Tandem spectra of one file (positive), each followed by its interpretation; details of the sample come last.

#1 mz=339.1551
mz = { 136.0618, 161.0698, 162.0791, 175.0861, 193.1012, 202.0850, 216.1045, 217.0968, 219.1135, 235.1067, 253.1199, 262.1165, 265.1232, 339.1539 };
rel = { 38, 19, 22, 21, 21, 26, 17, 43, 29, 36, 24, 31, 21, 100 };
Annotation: No annotation. Eluted at 2.3 min.

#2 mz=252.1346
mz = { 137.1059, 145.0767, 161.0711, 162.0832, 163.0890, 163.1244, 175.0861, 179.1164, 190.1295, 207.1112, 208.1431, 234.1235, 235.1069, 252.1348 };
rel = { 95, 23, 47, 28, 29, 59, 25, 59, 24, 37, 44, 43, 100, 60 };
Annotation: Likely formula C12H17N3O3 ([M+H]+, ion C12H18N3O3+). Eluted at 2.8 min.

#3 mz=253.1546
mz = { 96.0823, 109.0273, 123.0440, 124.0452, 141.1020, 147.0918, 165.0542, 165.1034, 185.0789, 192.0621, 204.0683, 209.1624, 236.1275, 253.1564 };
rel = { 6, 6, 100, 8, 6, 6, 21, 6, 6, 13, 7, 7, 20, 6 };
ion = ["", "C6H5O2+", "C7H7O2+", "", "C7H13N2O+", "C9H11N2+", "C9H9O3+", "C9H13N2O+", "", "", "", "", "C13H18NO3+", "precursor"]
Annotation: Likely formula C13H20N2O3 ([M+H]+, ion C13H21N2O3+). Estimated probability 0.84. Eluted at 1.8 min.
Possible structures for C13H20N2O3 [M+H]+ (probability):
- N-(4-aminobutyl)-3-(3,4-dihydroxyphenyl)propanimidic acid, NCCCCNC(=O)CCc1ccc(O)c(O)c1 0.15
- none of these 0.85

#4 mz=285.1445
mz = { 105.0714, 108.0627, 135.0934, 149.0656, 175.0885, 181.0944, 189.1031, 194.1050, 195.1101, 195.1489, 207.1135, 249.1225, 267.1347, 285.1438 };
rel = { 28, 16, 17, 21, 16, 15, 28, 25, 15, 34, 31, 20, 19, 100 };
ion = ["", "", "", "", "", "", "C11H13N2O+", "C10H14N2O2+•", "", "C11H19N2O+", "C11H15N2O2+", "C13H17N2O3+", "C13H19N2O4+", "precursor"]
Annotation: Tentative composition C13H21N2O5+. Estimated probability 0.59. Eluted at 2.3 min.

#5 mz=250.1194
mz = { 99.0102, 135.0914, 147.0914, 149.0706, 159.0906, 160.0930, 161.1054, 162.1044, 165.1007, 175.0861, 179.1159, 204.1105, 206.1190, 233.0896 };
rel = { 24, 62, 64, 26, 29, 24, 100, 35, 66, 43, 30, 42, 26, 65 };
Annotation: Likely formula C12H15N3O3 ([M+H]+, ion C12H16N3O3+). Eluted at 2.4 min.

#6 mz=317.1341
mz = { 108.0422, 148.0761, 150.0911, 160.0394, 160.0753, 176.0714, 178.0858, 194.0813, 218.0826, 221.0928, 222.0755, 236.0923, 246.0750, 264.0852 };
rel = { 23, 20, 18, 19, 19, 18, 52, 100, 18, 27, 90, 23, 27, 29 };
ion = ["", "C9H10NO+", "C9H12NO+", "C9H6NO2+", "C10H10NO+", "C10H10NO2+", "C10H12NO2+", "C10H12NO3+", "C12H12NO3+", "C11H13N2O3+", "C11H12NO4+", "C12H14NO4+", "C13H12NO4+", "C13H14NO5+"]
Annotation: Tentative composition C13H21N2O7+. Estimated probability 0.61. Eluted at 1.6 min.

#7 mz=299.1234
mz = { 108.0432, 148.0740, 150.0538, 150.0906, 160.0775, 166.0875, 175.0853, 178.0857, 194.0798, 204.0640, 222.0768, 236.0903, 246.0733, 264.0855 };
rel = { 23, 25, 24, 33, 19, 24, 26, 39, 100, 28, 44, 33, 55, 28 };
ion = ["C6H6NO+", "", "C8H8NO2+", "C9H12NO+", "", "C9H12NO2+", "C10H11N2O+", "C10H12NO2+", "C10H12NO3+", "", "C11H12NO4+", "C12H14NO4+", "", "C13H14NO5+"]
Annotation: Tentative composition C13H19N2O6+. Estimated probability 0.81. Eluted at 1.6 min.

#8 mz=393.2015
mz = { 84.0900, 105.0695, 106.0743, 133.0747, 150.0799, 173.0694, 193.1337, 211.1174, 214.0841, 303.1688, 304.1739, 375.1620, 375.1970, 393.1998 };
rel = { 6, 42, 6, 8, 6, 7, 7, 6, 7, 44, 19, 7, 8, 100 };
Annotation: By mass alone: 105.0695 C8H9+. Eluted at 3.0 min.

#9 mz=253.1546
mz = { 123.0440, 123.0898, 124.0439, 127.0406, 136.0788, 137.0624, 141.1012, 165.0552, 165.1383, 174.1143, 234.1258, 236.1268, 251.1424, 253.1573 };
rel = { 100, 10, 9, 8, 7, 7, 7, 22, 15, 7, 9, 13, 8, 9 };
ion = ["C7H7O2+", "", "", "", "", "", "C7H13N2O+", "C9H9O3+", "C10H17N2+", "", "", "C13H18NO3+", "", "precursor"]
Annotation: Likely formula C13H20N2O3 ([M+H]+, ion C13H21N2O3+). Estimated probability 0.82. Eluted at 1.8 min.
Possible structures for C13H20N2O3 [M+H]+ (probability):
- N-(4-aminobutyl)-3-(3,4-dihydroxyphenyl)propanimidic acid, NCCCCNC(=O)CCc1ccc(O)c(O)c1 0.14
- none of these 0.86

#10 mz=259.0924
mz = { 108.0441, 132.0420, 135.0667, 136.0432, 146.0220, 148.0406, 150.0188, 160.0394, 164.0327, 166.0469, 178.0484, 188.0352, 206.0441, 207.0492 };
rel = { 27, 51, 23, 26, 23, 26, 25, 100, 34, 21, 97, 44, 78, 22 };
ion = ["C6H6NO+", "", "C8H9NO+•", "", "", "C8H6NO2+", "C7H4NO3+", "C9H6NO2+", "", "", "", "C10H6NO3+", "C10H8NO4+", ""]
Annotation: Likely formula C10H11NO6 ([M+NH4]+, ion C10H15N2O6+). Estimated probability 0.84. Eluted at 2.2 min.

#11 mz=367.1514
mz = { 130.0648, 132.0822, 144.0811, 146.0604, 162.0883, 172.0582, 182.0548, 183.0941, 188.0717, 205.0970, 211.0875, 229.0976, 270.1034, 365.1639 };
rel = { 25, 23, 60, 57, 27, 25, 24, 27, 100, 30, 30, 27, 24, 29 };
ion = ["C9H8N+", "", "C10H10N+", "C9H8NO+", "", "", "", "", "C11H10NO2+", "C11H13N2O2+", "", "C13H13N2O2+", "", ""]
Annotation: [M+H]+ of C17H22N2O7; probably 1-beta-D-Glucopyranosyl-L-tryptophan, NC(Cc1cn(C2OC(CO)C(O)C(O)C2O)c2ccccc12)C(=O)O or a near isomer. A better scan would help confirm this. Estimated probability 0.76. Eluted at 3.2 min.
Possible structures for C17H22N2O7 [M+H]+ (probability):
- 1-beta-D-Glucopyranosyl-L-tryptophan, NC(Cc1cn(C2OC(CO)C(O)C(O)C2O)c2ccccc12)C(=O)O 0.38
- Tryptophan 2-C-mannoside, NC(Cc1c(C2OC(CO)C(O)C(O)C2O)[nH]c2ccccc12)C(=O)O 0.07
- NC(Cc1c[nH]c2ccccc12)C(=O)OC1C(O)OC(CO)C(O)C1O 0.04
- none of these 0.51

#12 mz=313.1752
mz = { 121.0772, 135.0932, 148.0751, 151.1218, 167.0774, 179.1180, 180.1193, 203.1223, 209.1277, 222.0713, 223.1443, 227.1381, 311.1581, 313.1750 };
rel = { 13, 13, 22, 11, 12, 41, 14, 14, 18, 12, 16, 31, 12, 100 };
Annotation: Precursor loses C6H10O5 to 151.1218. Ranked ion formulas (unconfirmed): C15H25N2O5+ (score 0.16, explains 55%). Eluted at 1.6 min.

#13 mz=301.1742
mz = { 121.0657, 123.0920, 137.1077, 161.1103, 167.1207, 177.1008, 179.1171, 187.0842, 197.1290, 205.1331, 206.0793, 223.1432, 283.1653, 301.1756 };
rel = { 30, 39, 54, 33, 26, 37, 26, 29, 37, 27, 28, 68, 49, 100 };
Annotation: Precursor loses H2O to 283.1653. By mass alone: 137.1077 C8H13N2+, 123.0920 C7H11N2+. Ranked ion formulas (unconfirmed): C14H25N2O5+ (score 0.41, explains 69%). Eluted at 2.4 min.

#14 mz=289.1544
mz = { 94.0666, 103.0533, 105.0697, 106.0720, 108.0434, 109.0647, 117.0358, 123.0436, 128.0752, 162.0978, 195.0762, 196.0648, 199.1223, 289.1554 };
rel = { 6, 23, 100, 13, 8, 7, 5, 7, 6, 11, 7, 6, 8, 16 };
ion = ["", "C8H7+", "C8H9+", "", "C6H6NO+", "C7H9O+", "", "C7H7O2+", "", "", "C9H11N2O3+", "", "C13H15N2+", "precursor"]
Annotation: Likely formula C16H20N2O3 ([M+H]+, ion C16H21N2O3+). Estimated probability 0.82. Eluted at 2.9 min.

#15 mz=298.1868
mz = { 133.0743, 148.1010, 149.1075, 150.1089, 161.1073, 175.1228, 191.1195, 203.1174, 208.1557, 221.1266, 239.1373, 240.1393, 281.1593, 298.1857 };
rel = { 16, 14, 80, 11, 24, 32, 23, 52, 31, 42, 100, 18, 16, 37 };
ion = ["", "", "C9H13N2+", "", "C10H13N2+", "C11H15N2+", "C11H15N2O+", "C12H15N2O+", "C10H18N5+", "C10H15N5O+•", "", "", "C13H21N4O3+", "precursor"]
Annotation: Tentative composition C13H24N5O3+. Estimated probability 0.51. Eluted at 3.2 min.

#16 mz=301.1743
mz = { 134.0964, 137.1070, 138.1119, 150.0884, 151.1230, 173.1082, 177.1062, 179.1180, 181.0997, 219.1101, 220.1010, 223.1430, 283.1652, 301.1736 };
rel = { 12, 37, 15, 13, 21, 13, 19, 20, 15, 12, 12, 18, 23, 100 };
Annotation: Precursor loses H2O to 283.1652. By mass alone: 151.1230 C9H15N2+, 137.1070 C8H13N2+, 134.0964 C9H12N+. Ranked ion formulas (unconfirmed): C14H25N2O5+ (score 0.29, explains 63%). Eluted at 2.5 min.

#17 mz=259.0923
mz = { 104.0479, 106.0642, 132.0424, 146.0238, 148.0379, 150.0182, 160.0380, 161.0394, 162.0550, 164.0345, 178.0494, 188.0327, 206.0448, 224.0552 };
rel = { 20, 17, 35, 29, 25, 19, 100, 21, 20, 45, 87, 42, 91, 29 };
ion = ["", "C7H8N+", "", "", "", "C7H4NO3+", "", "", "C9H8NO2+", "C8H6NO3+", "C9H8NO3+", "C7H8O6+•", "C10H8NO4+", "C10H10NO5+"]
Annotation: The ion is C10H15N2O6+. Estimated probability 0.99. Eluted at 2.4 min.

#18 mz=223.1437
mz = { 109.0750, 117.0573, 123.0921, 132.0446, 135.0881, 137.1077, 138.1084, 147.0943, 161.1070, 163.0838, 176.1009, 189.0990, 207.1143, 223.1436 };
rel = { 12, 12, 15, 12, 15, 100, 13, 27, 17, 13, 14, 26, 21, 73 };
ion = ["C6H9N2+", "C8H7N+•", "C7H11N2+", "", "", "C8H13N2+", "", "", "C10H13N2+", "", "", "", "C11H15N2O2+", "precursor"]
Annotation: Tentative composition C12H19N2O2+. Estimated probability 0.83. Eluted at 3.0 min.

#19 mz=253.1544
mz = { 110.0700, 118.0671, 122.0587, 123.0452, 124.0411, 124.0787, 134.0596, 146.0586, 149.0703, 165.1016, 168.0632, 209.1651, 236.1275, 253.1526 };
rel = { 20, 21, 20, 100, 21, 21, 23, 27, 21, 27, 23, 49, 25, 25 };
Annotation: The ion is C13H21N2O3+. A better scan would help confirm this. Eluted at 1.7 min.

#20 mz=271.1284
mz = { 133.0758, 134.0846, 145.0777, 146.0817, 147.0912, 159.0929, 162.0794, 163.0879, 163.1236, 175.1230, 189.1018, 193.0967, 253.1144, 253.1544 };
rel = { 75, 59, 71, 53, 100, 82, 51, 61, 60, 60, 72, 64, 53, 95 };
ion = ["C8H9N2+", "C8H10N2+•", "", "C6H12NO3+", "C9H11N2+", "C10H11N2+", "C9H10N2O+•", "C9H11N2O+", "C10H15N2+", "C11H15N2+", "C11H13N2O+", "C10H13N2O2+", "", ""]
Annotation: Likely formula C12H18N2O5 ([M+H]+, ion C12H19N2O5+). Estimated probability 0.76. Eluted at 2.5 min.
Possible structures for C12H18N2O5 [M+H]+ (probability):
- OCC(O)C=Cc1cnc(CC(O)C(O)CO)cn1 0.17
- none of these 0.83

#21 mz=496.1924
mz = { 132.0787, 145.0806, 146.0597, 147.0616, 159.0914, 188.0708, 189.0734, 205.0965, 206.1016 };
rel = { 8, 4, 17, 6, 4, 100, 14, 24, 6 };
ion = ["", "", "C9H8NO+", "", "C10H11N2+", "C11H10NO2+", "", "C11H13N2O2+", ""]
Annotation: Likely formula C22H29N3O10 ([M+H]+, ion C22H30N3O10+). Likely class: Carboxylic acids and derivatives. Estimated probability 0.82. Eluted at 3.4 min.

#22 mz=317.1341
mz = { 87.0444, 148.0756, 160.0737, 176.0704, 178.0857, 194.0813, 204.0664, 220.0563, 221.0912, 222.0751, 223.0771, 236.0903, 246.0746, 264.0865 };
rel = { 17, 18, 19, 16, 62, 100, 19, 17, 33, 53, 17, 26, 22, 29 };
ion = ["C4H7O2+", "C9H10NO+", "", "C10H10NO2+", "C10H12NO2+", "C10H12NO3+", "C11H10NO3+", "", "C11H13N2O3+", "C11H12NO4+", "", "C12H14NO4+", "C13H12NO4+", "C13H14NO5+"]
Annotation: Tentative composition C13H21N2O7+. Estimated probability 0.61. Eluted at 1.6 min.

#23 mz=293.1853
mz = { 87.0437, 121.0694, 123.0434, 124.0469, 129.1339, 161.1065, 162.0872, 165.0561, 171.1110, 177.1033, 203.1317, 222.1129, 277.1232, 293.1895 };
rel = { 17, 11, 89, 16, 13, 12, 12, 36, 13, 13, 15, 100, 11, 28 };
ion = ["C4H7O2+", "", "C7H7O2+", "", "", "C10H13N2+", "", "", "", "C10H13N2O+", "C13H17NO+•", "C12H16NO3+", "", "precursor"]
Annotation: Tentative composition C16H25N2O3+. Estimated probability 0.57. Eluted at 3.1 min.

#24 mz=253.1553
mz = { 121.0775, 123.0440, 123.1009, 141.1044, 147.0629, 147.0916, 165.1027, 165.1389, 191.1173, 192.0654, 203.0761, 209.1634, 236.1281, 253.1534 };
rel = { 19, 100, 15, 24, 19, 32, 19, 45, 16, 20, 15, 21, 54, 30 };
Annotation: Tentative composition C13H21N2O3+. Eluted at 1.7 min.

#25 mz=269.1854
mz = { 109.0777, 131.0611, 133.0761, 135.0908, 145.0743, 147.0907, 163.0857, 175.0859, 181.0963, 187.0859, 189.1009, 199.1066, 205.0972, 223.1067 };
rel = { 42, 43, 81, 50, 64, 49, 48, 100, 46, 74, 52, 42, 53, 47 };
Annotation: Not annotated. Eluted at 2.3 min.

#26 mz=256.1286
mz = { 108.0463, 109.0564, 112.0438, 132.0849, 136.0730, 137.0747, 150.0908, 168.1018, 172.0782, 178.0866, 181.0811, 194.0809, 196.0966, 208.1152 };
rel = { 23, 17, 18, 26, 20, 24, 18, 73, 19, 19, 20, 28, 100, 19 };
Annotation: Ranked ion formulas (unconfirmed): C11H18N3O4+ (score 0.08, explains 50%). Eluted at 2.9 min.

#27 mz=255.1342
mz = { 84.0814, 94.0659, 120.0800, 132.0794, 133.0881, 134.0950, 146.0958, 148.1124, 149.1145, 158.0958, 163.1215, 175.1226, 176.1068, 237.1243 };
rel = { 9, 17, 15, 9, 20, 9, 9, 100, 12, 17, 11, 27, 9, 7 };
ion = ["C5H10N+", "C6H8N+", "C8H10N+", "", "C9H11N+•", "", "C10H12N+", "C10H14N+", "", "C11H12N+", "", "C11H15N2+", "C11H14NO+", "C12H17N2O3+"]
Annotation: Likely formula C12H18N2O4 ([M+H]+, ion C12H19N2O4+). Estimated probability 0.89. Eluted at 3.5 min.
Possible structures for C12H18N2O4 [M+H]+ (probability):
- pyrraline, NC(CCCCn1c(C=O)ccc1CO)C(=O)O 0.30
- none of these 0.70

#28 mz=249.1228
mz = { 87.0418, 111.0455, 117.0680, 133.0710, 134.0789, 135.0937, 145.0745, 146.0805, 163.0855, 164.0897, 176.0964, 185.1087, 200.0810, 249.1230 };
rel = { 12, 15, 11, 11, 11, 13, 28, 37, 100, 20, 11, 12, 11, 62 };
ion = ["", "", "", "", "", "", "", "C6H12NO3+", "C9H11N2O+", "", "", "C12H13N2+", "", "precursor"]
Annotation: Tentative composition C13H17N2O3+. Estimated probability 0.59. Eluted at 3.0 min.
Possible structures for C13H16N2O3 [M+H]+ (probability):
- methyl 1-(4-acetyl-2-aminophenyl)azetidine-3-carboxylate, COC(=O)C1CN(c2ccc(C(C)=O)cc2N)C1 0.04
- CN(C)c1ccc(C2=NOC(CC(=O)O)C2)cc1 0.04
- 3-(4-methyl-2-oxo-3H-quinoxalin-1-yl)butanoic acid, CC(CC(=O)O)N1C(=O)CN(C)c2ccccc21 0.03
- none of these 0.89

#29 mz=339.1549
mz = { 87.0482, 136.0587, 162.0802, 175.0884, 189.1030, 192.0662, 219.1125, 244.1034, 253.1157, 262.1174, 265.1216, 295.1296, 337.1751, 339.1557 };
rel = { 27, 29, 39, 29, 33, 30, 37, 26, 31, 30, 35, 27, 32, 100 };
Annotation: Tentative composition C16H23N2O6+. The call may need more than this one scan. Eluted at 2.2 min.

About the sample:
Source: Solanum tuberosum
Instrument: maXis Impact
Study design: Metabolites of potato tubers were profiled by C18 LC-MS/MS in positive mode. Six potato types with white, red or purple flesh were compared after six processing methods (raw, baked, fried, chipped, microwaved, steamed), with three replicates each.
Treatment: Fries
Flesh color: White
Strain: Russet Burbank
Material: potato tuber
Method: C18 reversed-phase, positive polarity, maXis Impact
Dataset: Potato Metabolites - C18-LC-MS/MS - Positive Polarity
Tags: Potato metabolites
